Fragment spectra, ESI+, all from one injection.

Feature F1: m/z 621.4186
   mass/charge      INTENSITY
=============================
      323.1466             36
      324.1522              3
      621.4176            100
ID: [M+Na]+ of C30H62O11; best candidate, uncertain: PPG (10), CC(O)COC(C)COC(C)COC(C)COC(C)COC(C)COC(C)COC(C)COC(C)COC(C)CO. This ion alone may not settle the call. RT = 5.8 min

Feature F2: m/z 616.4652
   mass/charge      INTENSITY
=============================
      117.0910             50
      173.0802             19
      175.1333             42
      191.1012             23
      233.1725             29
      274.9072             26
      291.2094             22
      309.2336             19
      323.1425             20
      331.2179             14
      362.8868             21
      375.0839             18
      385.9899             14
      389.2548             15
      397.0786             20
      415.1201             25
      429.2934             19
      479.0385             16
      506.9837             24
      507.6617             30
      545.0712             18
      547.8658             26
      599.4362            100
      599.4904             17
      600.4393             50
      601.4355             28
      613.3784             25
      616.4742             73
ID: Precursor loses NH3 to 599.4362. Tentative formulas, best first: C36H62N3O5+ (score 0.52, explains 54%). Top candidate: [M+NH4]+ of C36H58N2O5. Under C36H62N3O5+: fragment formulas: 600.4393 C35H58N3O5+, 599.4362 C36H59N2O5+, 331.2179 C23H27N2+, 323.1425 C24H19O+, 309.2336 C21H29N2+, 291.2094 C22H27+, 191.1012 C7H15N2O4+, 175.1333 C9H19O3+, 173.0802 C8H13O4+, 117.0910 C6H13O2+. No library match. RT = 5.8 min

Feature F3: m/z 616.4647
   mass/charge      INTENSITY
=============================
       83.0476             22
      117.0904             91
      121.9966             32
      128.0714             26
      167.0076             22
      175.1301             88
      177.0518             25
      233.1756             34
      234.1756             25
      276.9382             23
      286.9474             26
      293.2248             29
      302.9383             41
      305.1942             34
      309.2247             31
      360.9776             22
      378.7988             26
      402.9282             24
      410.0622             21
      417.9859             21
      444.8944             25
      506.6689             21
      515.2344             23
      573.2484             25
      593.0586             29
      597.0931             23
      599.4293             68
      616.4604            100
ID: Tentative composition C30H66NO11+. This ion alone may not settle the call. Much of the strong signal is not assigned to this ion. RT = 5.8 min

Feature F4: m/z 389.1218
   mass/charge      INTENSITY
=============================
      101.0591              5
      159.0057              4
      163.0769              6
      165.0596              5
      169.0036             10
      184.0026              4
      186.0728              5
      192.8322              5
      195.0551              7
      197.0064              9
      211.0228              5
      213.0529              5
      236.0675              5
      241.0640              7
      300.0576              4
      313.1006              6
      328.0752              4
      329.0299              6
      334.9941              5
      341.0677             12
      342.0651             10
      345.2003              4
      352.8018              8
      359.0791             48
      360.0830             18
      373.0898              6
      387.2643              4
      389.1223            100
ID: Composition C20H21O8+; not identified further. RT = 6.0 min

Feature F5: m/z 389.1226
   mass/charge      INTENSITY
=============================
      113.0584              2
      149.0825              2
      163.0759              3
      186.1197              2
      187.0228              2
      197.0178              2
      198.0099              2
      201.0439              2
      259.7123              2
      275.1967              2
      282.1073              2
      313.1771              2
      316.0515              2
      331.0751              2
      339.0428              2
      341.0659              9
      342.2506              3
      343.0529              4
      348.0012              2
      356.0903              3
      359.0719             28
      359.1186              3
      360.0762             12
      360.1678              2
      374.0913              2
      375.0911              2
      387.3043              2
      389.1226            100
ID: Ion C20H21O8+, likely [M+H]+ of C20H20O8; structure open. RT = 6.0 min

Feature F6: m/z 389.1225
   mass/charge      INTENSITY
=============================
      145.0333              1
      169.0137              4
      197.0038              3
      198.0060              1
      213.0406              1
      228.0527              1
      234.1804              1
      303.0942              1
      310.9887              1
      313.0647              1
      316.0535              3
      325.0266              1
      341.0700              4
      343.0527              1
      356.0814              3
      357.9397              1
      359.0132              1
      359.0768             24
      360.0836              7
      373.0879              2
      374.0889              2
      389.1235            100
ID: Tentatively 5-Demethylnobiletin, COc1ccc(-c2cc(=O)c3c(O)c(OC)c(OC)c(OC)c3o2)cc1OC or a related isomer (C20H20O8, [M+H]+). Class: Flavonoids. RT = 6.0 min.
Structure candidates for C20H20O8 [M+H]+, most likely first: 5-Demethylnobiletin, COc1ccc(-c2cc(=O)c3c(O)c(OC)c(OC)c(OC)c3o2)cc1OC 0.10; UNII-8YB4C23QVN, COc1ccc(-c2cc(=O)c3c(OC)c(OC)c(O)c(OC)c3o2)cc1OC 0.08; 4'-hydroxy-3',5,6,7,8-pentamethoxyflavone, COc1cc(-c2cc(=O)c3c(OC)c(OC)c(OC)c(OC)c3o2)ccc1O 0.03; COc1ccc(-c2cc(=O)c3c(OC)c(OC)c(OC)c(O)c3o2)cc1OC 0.03; something else 0.76
Peak assignments: 169.0137 C7H5O5+; 359.0768 C18H15O8+ (C2H6 lost); 373.0879 C19H17O8+ (CH4 lost); 389.1235 C20H21O8+ (precursor)

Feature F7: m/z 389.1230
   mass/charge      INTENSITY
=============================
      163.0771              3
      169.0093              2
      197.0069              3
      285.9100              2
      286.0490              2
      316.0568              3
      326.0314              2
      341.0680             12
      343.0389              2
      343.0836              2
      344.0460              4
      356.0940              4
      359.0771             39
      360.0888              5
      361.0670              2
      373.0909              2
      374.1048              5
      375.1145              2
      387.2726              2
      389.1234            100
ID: Ion C20H21O8+, likely [M+H]+ of C20H20O8; structure open. This scan alone may not settle the call. RT = 6.1 min.
Peak assignments: 197.0069 C8H5O6+; 359.0771 C18H15O8+ (C2H6 lost); 373.0909 C19H17O8+ (CH4 lost); 389.1234 C20H21O8+ (precursor)

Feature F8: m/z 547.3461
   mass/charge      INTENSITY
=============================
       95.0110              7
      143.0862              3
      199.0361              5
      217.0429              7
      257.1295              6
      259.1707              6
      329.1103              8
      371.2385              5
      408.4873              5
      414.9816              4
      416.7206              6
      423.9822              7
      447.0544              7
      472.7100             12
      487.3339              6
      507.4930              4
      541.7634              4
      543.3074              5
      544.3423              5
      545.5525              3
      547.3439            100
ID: Tentative composition C26H52NaO10+. This ion alone may not settle the call. RT = 6.1 min

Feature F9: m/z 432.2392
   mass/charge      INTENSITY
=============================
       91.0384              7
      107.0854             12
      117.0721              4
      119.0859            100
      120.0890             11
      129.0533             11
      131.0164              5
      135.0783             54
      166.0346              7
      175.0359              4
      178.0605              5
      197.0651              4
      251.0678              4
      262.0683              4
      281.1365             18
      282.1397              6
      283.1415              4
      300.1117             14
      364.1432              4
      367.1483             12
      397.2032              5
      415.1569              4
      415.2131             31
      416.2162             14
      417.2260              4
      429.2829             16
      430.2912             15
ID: Tentative composition C24H34NO6+. RT = 6.2 min.
Peak assignments: 91.0384 C3H7O3+; 107.0854 C8H11+; 119.0859 C9H11+; 129.0533 C6H9O3+; 166.0346 C4H8NO6+; 262.0683 C13H12NO5+; 281.1365 C15H21O5+; 415.2131 C24H31O6+ (NH3 lost)

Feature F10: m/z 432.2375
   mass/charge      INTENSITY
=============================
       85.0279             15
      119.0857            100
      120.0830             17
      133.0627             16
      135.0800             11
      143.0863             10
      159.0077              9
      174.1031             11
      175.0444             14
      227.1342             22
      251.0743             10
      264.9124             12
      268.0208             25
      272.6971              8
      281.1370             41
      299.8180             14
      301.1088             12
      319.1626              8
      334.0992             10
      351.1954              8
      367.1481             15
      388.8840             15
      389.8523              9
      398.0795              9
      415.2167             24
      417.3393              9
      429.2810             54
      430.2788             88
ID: Tentative composition C24H34NO6+. This scan alone may not settle the call. RT = 6.2 min

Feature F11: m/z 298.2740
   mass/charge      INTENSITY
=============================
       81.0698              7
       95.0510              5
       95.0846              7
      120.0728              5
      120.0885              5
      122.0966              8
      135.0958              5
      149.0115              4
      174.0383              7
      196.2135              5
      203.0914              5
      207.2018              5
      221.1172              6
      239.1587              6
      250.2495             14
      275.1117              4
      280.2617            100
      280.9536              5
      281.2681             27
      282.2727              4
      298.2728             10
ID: Composition C18H36NO2+; not identified further. This scan alone may not settle the call. RT = 6.2 min.
Peak assignments: 81.0698 C6H9+; 95.0846 C7H11+; 122.0966 C8H12N+; 280.2617 C18H34NO+ (H2O lost); 298.2728 C18H36NO2+ (precursor)

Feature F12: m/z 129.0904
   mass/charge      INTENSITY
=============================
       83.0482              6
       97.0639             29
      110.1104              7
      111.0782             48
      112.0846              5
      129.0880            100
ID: Precursor loses CH4O to 97.0639, C2H6O to 83.0482. Formula: undetermined. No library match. RT = 6.2 min

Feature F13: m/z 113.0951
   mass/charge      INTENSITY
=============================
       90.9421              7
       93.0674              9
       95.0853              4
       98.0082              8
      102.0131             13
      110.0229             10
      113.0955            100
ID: Tentative composition C7H13O+. This scan alone may not settle the call. RT = 6.3 min

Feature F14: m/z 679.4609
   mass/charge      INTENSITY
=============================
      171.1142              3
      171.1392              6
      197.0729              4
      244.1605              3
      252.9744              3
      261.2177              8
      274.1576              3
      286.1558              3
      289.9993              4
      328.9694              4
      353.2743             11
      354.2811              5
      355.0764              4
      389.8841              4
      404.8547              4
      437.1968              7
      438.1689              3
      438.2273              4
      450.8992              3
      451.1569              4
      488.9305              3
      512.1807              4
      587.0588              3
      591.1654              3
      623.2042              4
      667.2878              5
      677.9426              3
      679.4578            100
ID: Tentative composition C33H68NaO12+. This ion alone may not settle the call. RT = 6.3 min

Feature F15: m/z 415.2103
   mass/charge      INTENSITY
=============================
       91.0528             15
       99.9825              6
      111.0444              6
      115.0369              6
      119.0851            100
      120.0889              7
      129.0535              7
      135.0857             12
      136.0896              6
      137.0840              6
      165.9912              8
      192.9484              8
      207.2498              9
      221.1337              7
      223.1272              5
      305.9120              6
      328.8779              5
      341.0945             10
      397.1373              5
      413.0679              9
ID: Tentative composition C24H31O6+. RT = 6.3 min.
Structure candidates for C24H32O7 [M+H-H2O]+, most likely first: Gelomulide O, CC(=O)OC1CC(OC(C)=O)C2(C)C(CCC34OC3C3=C(C)C(=O)OC3CC42)C1(C)C 0.12; something else 0.88
Peak assignments: 91.0528 C7H7+; 111.0444 C6H7O2+; 119.0851 C9H11+; 129.0535 C6H9O3+; 221.1337 C17H17+

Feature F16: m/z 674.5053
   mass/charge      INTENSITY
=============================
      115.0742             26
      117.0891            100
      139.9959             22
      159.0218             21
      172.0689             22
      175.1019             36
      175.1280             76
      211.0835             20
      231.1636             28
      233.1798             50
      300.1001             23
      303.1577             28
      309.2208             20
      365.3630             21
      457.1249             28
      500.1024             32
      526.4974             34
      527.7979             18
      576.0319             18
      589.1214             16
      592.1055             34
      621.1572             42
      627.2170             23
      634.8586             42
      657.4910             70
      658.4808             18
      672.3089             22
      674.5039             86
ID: Tentative composition C33H72NO12+. This ion alone may not settle the call. Much of the strong signal is not assigned to this ion. RT = 6.3 min

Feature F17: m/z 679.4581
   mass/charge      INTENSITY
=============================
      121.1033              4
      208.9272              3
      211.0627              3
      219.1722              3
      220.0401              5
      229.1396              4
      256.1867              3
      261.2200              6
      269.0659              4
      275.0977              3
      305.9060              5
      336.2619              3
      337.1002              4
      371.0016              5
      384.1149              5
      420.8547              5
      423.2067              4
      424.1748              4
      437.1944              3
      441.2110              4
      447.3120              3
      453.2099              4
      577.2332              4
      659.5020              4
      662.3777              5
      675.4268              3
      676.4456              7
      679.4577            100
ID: Tentative composition C33H68NaO12+. This ion alone may not settle the call. RT = 6.4 min

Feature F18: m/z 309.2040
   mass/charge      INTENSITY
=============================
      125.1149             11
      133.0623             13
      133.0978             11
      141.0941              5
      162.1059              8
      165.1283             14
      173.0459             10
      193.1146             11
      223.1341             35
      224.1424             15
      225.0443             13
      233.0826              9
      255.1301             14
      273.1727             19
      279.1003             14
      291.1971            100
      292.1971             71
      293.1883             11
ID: Tentative composition C18H29O4+. This scan alone may not settle the call. Much of the strong signal is not assigned to this ion. RT = 6.5 min

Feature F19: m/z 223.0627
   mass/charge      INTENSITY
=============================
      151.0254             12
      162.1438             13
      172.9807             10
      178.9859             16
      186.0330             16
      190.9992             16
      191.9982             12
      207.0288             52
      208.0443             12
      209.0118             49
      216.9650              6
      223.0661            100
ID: Reads as metal adduct ion. RT = 6.6 min

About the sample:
Organism: Citrus sinensis
MS platform: maXis 4G
Run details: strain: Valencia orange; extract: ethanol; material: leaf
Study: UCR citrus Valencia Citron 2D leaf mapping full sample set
